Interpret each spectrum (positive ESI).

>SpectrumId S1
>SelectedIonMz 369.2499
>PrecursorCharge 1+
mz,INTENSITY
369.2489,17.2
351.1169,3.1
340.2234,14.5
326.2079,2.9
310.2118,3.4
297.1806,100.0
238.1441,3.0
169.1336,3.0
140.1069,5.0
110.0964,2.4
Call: Formula candidates: C18H33N4O4+ 0.80. If right, neutral C18H32N4O4, [M+H]+. RT 124 s.

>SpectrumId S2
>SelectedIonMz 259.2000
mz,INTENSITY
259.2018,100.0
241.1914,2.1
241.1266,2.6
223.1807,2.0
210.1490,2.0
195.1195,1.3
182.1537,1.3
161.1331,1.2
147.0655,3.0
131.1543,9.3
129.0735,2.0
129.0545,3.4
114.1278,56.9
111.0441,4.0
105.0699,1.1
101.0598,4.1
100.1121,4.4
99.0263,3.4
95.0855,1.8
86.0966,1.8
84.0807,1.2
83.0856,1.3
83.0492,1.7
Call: By mass alone: 131.1543 C7H19N2+, 114.1278 C7H16N+, 100.1121 C6H14N+. RT 137 s.

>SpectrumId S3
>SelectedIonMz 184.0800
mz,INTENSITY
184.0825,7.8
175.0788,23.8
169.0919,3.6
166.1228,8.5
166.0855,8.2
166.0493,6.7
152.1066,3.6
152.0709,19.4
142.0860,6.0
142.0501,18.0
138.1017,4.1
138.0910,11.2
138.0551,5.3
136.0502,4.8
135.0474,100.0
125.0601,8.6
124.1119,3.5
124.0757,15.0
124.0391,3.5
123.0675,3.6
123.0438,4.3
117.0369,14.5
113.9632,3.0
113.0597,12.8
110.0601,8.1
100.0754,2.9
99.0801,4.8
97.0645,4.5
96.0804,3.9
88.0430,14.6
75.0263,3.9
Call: By mass alone: 138.0910 C8H12NO+, 124.0757 C7H10NO+, 110.0601 C6H8NO+. RT 61 s.

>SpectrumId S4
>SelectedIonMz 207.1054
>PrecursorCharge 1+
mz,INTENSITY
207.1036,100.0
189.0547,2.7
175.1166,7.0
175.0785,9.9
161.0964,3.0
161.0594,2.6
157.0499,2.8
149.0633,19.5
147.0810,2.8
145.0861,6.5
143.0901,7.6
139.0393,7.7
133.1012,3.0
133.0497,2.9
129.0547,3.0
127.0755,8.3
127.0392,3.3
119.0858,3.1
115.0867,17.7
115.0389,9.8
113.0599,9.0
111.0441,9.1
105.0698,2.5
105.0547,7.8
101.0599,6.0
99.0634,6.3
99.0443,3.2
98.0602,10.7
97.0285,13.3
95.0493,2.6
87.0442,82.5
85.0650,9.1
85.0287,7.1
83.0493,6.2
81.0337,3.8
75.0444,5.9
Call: Losses from the precursor: CH4O to 175.0785. By mass alone: 105.0547 C4H9O3+, 87.0442 C4H7O2+, 85.0650 C5H9O+. RT 57 s.

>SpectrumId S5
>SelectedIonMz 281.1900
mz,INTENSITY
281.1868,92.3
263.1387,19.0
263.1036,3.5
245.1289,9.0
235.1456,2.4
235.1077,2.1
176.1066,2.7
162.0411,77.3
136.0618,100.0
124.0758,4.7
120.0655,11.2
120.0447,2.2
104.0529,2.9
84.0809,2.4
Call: By mass alone: 120.0655 C4H10NO3+. RT 140 s.

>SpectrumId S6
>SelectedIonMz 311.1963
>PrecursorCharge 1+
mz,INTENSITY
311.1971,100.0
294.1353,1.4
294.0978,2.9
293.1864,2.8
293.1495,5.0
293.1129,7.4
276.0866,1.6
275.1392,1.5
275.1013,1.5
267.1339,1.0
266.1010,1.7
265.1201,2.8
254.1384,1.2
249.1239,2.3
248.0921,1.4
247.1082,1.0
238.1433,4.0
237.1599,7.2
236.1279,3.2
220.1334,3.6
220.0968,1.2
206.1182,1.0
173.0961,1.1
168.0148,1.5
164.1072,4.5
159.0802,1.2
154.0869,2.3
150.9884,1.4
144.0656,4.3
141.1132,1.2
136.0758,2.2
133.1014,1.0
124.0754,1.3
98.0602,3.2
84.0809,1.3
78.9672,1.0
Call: Losses from the precursor: H2O to 293.1864, C3H9NO2 to 220.1334. Best ion formula, uncertain: C16H27N2O4+. This ion alone may not settle the call. RT 135 s.

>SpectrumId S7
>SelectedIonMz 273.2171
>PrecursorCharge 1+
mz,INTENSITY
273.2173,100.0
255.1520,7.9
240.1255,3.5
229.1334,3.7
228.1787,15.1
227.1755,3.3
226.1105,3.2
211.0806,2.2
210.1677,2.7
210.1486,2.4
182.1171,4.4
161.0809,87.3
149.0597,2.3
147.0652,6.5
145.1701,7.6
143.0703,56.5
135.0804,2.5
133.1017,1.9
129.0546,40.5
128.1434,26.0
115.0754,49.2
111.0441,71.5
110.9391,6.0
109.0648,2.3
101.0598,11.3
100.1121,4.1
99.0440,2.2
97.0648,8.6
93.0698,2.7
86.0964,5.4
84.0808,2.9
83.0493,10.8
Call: By mass alone: 143.0703 C7H11O3+, 129.0546 C6H9O3+, 115.0754 C6H11O2+. RT 149 s.

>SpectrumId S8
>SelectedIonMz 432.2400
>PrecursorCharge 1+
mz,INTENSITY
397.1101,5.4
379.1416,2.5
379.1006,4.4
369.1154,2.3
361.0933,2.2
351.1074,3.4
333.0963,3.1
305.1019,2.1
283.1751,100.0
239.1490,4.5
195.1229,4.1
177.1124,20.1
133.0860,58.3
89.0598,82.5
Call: By mass alone: 133.0860 C6H13O3+, 89.0598 C4H9O2+. RT 174 s.

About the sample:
Source given for the study: environmental samples
Instrument: Q Exactive
Setting: coral reef, Moorea
Extract: solid-phase extraction (PPL)
Material: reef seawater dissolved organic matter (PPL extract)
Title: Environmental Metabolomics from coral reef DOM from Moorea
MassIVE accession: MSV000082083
